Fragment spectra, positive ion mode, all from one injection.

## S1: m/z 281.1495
116.0703  38 C5H10NO2+ (C9H11NO2 lost) | 121.0590  9 | 136.0756  100 C8H10NO+ (C6H11NO3 lost) | 137.0774  29 | 194.0824  8 C10H12NO3+ (C4H9NO lost) | 210.0627  8 | 260.0515  8 | 262.1120  12 | 279.1308  11 | 281.1486  23 C14H21N2O4+ precursor
Call: [M+H]+ of C14H20N2O4; a weak lead is Tyrosyl-Valine, CC(C)C(NC(=O)C(N)Cc1ccc(O)cc1)C(=O)O or something close to it. Estimated probability 0.58. It comes off at 1.0 min.
Structure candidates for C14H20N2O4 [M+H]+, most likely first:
  Tyrosyl-Valine, CC(C)C(NC(=O)C(N)Cc1ccc(O)cc1)C(=O)O (0.08)
  CCCC(NC(=O)C(N)Cc1ccc(O)cc1)C(=O)O (in silico) (0.04)
  not listed (0.88)

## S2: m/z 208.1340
93.0710  5 C7H9+ (C5H9NO2 lost) | 121.0653  100 C8H9O+ (C4H9NO lost) | 122.0701  7 | 166.0902  3 | 208.1336  78 C12H18NO2+ precursor
Call: The ion is C12H18NO2+. A better scan would help confirm this. Estimated probability 0.98. It comes off at 0.6 min.

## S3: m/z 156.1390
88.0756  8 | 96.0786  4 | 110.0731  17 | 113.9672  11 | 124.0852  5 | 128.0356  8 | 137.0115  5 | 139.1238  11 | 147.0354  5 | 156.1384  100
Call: Ion C9H18NO+, likely [M+H]+ of C9H17NO; structure open. It comes off at 0.5 min.

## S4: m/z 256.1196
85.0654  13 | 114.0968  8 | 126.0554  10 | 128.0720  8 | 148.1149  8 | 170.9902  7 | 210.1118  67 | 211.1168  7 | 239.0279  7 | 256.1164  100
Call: By mass alone: 85.0654 C5H9O+. It comes off at 0.7 min.

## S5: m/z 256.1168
126.0549  23 C6H8NO2+ (C6H10O3 lost) | 156.0797  5 | 164.0677  4 | 177.0613  4 | 192.1057  6 | 199.9990  7 | 210.1128  37 C11H16NO3+ (CH2O2 lost) | 211.1141  6 | 239.1395  4 | 256.1185  100 C12H18NO5+ precursor
Call: Ion C12H18NO5+, likely [M+H]+ of C12H17NO5; structure open. A better scan would help confirm this. Estimated probability 0.74. It comes off at 0.8 min.

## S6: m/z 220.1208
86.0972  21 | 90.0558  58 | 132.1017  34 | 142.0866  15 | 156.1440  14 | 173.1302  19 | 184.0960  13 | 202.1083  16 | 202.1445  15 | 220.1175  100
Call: By mass alone: 86.0972 C5H12N+. Often a marker: 86.0972 (leucine or isoleucine immonium); isomers are possible. It comes off at 0.7 min.

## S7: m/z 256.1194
126.0535  7 | 164.0741  3 | 170.9925  3 | 175.0711  3 | 192.1005  10 | 210.1123  22 C11H16NO3+ (CH2O2 lost) | 211.1170  4 | 230.0845  3 | 237.1184  3 | 256.1177  100 C12H18NO5+ precursor
Call: Ion C12H18NO5+, likely [M+H]+ of C12H17NO5; structure open. A better scan would help confirm this. Estimated probability 0.77. It comes off at 0.8 min.

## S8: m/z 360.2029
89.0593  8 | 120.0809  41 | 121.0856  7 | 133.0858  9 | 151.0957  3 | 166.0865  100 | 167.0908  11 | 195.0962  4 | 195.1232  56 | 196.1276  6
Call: Formula candidates: C17H30NO7+ (score 0.68, explains 61%). Under C17H30NO7+: assigned ions: 195.1232 C8H19O5+, 166.0865 C9H12NO2+, 133.0858 C6H13O3+, 89.0593 C4H9O2+. It comes off at 0.7 min.

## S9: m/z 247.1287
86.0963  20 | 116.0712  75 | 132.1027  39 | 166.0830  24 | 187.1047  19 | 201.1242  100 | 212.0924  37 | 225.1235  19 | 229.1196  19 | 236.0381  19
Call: Formula candidates: C10H19N2O5+ (score 0.92, explains 57%). The first would be C10H18N2O5 as [M+H]+. Under C10H19N2O5+: assigned ions: 229.1196 C10H17N2O4+, 212.0924 C10H14NO4+, 201.1242 C9H17N2O3+, 132.1027 C6H14NO2+, 116.0712 C5H10NO2+, 86.0963 C5H12N+. Precursor loses H2O to 229.1196, H2O + NH3 to 212.0924, CH2O2 to 201.1242. It comes off at 0.9 min.

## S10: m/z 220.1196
86.0957  9 C5H12N+ (C4H6O5 lost) | 90.0549  51 C3H8NO2+ (C6H10O3 lost) | 98.0240  6 C4H4NO2+ (C5H14O3 lost) | 116.0339  14 C4H6NO3+ (C5H12O2 lost) | 132.1021  18 C6H14NO2+ (C3H4O3 lost) | 173.1282  27 | 184.0997  20 | 201.1300  7 | 202.1068  28 C9H16NO4+ (H2O lost) | 220.1180  100 C9H18NO5+ precursor
Call: Tentative composition C9H18NO5+. A better scan would help confirm this. Estimated probability 0.64. It comes off at 0.7 min.
Structure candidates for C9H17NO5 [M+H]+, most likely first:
  pantothenic acid, CC(C)(CO)C(O)C(=O)NCCC(=O)O (0.41)
  not listed (0.59)

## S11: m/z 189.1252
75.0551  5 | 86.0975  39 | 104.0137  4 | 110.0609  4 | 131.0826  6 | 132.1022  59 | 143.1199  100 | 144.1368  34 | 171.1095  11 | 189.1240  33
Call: Precursor loses CH2O2 to 143.1199. By mass alone: 86.0975 C5H12N+. Often a marker: 86.0975 (leucine or isoleucine immonium); isomers are possible. It comes off at 0.7 min.

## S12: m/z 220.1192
86.0972  6 C5H12N+ (C4H6O5 lost) | 90.0549  24 C3H8NO2+ (C6H10O3 lost) | 132.1008  8 | 142.0899  6 | 173.1315  7 | 184.0972  11 C9H14NO3+ (2 H2O lost) | 202.1074  19 C9H16NO4+ (H2O lost) | 202.1447  5 | 203.1125  5 | 220.1194  100 C9H18NO5+ precursor
Call: [M+H]+ of C9H17NO5; best candidate, uncertain: pantothenic acid, CC(C)(CO)C(O)C(=O)NCCC(=O)O. A better scan would help confirm this. Estimated probability 0.52. It comes off at 0.7 min.
Structure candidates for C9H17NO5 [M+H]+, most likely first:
  pantothenic acid, CC(C)(CO)C(O)C(=O)NCCC(=O)O (0.52)
  Hyacinthacine c4, CC1C(O)C(O)C2C(O)C(O)C(CO)N12 (0.05)
  Hyacinthacine c2, OCC1CC(O)C2C(O)C(O)C(CO)N12 (0.03)
  not listed (0.40)

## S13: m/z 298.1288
120.0818  34 C8H10N+ (C6H10O6 lost) | 131.0585  18 | 132.0833  12 | 216.1035  11 C13H14NO2+ (CH6O4 lost) | 234.1148  40 | 252.1202  11 | 262.1074  43 C14H16NO4+ (2 H2O lost) | 263.1098  9 | 280.1183  100 C14H18NO5+ (H2O lost) | 298.1303  20 C14H20NO6+ precursor
Call: Ion C14H20NO6+, likely [M+H]+ of C14H19NO6; structure open. A better scan would help confirm this. Estimated probability 0.90. It comes off at 0.7 min.

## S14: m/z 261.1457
84.0437  18 C4H6NO+ (C7H15NO4 lost) | 86.0966  24 C5H12N+ (C6H9NO5 lost) | 102.0539  12 | 114.0916  14 C6H12NO+ (C5H9NO4 lost) | 132.1060  44 | 133.1089  13 | 171.1147  18 | 197.1295  51 C10H17N2O2+ (CH2O2 + H2O lost) | 203.0194  11 | 243.1338  100 C11H19N2O4+ (H2O lost)
Call: Ion C11H21N2O5+, likely [M+H]+ of C11H20N2O5; structure open. A better scan would help confirm this. Estimated probability 0.89. It comes off at 1.0 min.
Structure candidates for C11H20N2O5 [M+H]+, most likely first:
  gamma-Glutamylleucine, CC(C)CC(NC(=O)CCC(N)C(=O)O)C(=O)O (0.26)
  Glu-Leu, CC(C)CC(NC(=O)C(N)CCC(=O)O)C(=O)O (0.06)
  gamma-Glu-Ile, CCC(C)C(NC(=O)CCC(N)C(=O)O)C(=O)O (0.03)
  not listed (0.65)

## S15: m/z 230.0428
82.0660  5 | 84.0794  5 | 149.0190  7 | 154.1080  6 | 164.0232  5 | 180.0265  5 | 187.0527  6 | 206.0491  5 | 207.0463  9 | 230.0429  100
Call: Tentative composition C10H9NNaO4+. Another ion of the same compound would help confirm this. It comes off at 0.9 min.

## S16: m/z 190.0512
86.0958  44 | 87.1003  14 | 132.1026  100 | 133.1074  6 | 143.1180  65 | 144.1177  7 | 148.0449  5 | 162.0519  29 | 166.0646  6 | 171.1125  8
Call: Tentative composition C10H8NO3+. Some main peaks are unassigned, so the spectrum may be mixed. It comes off at 0.9 min.

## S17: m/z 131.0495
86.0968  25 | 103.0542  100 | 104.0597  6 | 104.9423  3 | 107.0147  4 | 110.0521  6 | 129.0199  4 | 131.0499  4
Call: Precursor loses CO to 103.0542. By mass alone: 103.0542 C8H7+. It comes off at 0.6 min.

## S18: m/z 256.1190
89.0414  4 | 112.0919  4 | 126.0545  8 C6H8NO2+ (C6H10O3 lost) | 151.1192  4 | 164.0759  5 | 192.1042  4 | 208.0408  4 | 210.1130  38 C11H16NO3+ (CH2O2 lost) | 211.1167  4 | 256.1205  100 C12H18NO5+ precursor
Call: Tentative composition C12H18NO5+. Estimated probability 0.59. It comes off at 0.8 min.

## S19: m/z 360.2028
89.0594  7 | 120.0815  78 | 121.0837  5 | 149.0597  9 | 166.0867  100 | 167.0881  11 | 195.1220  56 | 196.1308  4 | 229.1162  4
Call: By mass alone: 120.0815 C8H10N+, 89.0594 C4H9O2+. Often a marker: 120.0815 (phenylalanine immonium); isomers are possible. It comes off at 0.6 min.

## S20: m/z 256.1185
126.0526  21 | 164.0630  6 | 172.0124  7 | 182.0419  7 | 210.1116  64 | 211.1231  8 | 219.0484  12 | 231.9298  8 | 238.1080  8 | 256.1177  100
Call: The ion is C12H18NO5+. A better scan would help confirm this. It comes off at 0.8 min.

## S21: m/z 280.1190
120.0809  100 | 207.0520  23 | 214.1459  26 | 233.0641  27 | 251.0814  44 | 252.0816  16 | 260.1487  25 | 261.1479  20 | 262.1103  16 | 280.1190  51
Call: Tentative composition C14H18NO5+. A better scan would help confirm this. Some main peaks are unassigned, so the spectrum may be mixed. It comes off at 0.7 min.

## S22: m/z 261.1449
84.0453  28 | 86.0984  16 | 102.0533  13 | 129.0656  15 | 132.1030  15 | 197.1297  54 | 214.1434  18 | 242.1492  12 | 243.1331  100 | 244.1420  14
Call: Ion C11H21N2O5+, likely [M+H]+ of C11H20N2O5; structure open. It comes off at 0.8 min.

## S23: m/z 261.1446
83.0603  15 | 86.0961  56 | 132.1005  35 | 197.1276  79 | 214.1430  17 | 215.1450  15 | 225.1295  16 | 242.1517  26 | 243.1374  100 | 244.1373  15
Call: The ion is C11H21N2O5+. A better scan would help confirm this. It comes off at 0.8 min.

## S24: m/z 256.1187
106.0259  3 | 126.0530  8 | 135.0419  3 | 150.1276  3 C10H16N+ (C2H2O5 lost) | 192.1010  11 | 210.1120  36 C11H16NO3+ (CH2O2 lost) | 211.1047  2 | 211.1332  3 | 231.9362  4 | 256.1181  100 C12H18NO5+ precursor
Call: Ion C12H18NO5+, likely [M+H]+ of C12H17NO5; structure open. Estimated probability 0.79. It comes off at 0.9 min.

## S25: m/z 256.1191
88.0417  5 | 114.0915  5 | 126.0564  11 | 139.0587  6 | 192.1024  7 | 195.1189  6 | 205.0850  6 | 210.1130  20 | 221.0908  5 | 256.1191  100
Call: The ion is C12H18NO5+. A better scan would help confirm this. It comes off at 0.7 min.

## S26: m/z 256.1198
107.0660  4 | 114.9793  7 | 124.9428  6 | 126.0547  5 C6H8NO2+ (C6H10O3 lost) | 164.0688  7 | 192.1003  8 | 210.1134  33 C11H16NO3+ (CH2O2 lost) | 235.0219  4 | 240.2902  5 | 256.1192  100 C12H18NO5+ precursor
Call: Ion C12H18NO5+, likely [M+H]+ of C12H17NO5; structure open. A better scan would help confirm this. Estimated probability 0.74. It comes off at 0.8 min.

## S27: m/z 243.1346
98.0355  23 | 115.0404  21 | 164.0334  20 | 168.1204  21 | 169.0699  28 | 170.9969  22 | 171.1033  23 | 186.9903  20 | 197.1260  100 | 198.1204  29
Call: The ion is C11H19N2O4+. A better scan would help confirm this. It comes off at 0.8 min.

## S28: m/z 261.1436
84.0444  27 C4H6NO+ (C7H15NO4 lost) | 86.0967  44 C5H12N+ (C6H9NO5 lost) | 121.0674  14 | 132.1017  37 C6H14NO2+ (C5H7NO3 lost) | 147.0116  13 | 197.1288  75 C10H17N2O2+ (CH2O2 + H2O lost) | 228.1194  9 | 242.1532  25 | 243.1337  100 C11H19N2O4+ (H2O lost) | 244.1406  10
Call: Ion C11H21N2O5+, likely [M+H]+ of C11H20N2O5; structure open. Likely class: Carboxylic acids and derivatives. A better scan would help confirm this. Estimated probability 0.88. It comes off at 0.8 min.
Structure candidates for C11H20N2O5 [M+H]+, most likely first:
  gamma-Glutamylleucine, CC(C)CC(NC(=O)CCC(N)C(=O)O)C(=O)O (0.26)
  Glu-Leu, CC(C)CC(NC(=O)C(N)CCC(=O)O)C(=O)O (0.06)
  gamma-Glu-Ile, CCC(C)C(NC(=O)CCC(N)C(=O)O)C(=O)O (0.03)
  not listed (0.65)

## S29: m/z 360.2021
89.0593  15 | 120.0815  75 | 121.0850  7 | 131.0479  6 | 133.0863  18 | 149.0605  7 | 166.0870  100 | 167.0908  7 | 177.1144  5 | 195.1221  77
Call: Formula candidates: C17H30NO7+ (score 0.71, explains 63%). Under C17H30NO7+: fragments: 195.1221 C8H19O5+, 166.0870 C9H12NO2+, 149.0605 C9H9O2+, 133.0863 C6H13O3+, 89.0593 C4H9O2+. It comes off at 0.7 min.

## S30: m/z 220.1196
86.0971  4 C5H12N+ (C4H6O5 lost) | 90.0550  37 C3H8NO2+ (C6H10O3 lost) | 116.0335  8 | 132.1018  10 C6H14NO2+ (C3H4O3 lost) | 173.1297  14 | 174.1117  4 | 184.0985  8 | 202.1075  25 C9H16NO4+ (H2O lost) | 202.1425  7 | 220.1177  100 C9H18NO5+ precursor
Call: [M+H]+ of C9H17NO5; best candidate, uncertain: pantothenic acid, CC(C)(CO)C(O)C(=O)NCCC(=O)O. A better scan would help confirm this. Estimated probability 0.59. It comes off at 0.7 min.
Structure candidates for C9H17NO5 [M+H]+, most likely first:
  pantothenic acid, CC(C)(CO)C(O)C(=O)NCCC(=O)O (0.59)
  not listed (0.41)

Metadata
Organism: Homo sapiens
Instrument: maXis
Study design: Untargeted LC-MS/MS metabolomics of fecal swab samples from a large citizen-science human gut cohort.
Material: feces
Clinical group: healthy
Extract: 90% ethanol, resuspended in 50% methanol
Study: AmericanGut3K dataset
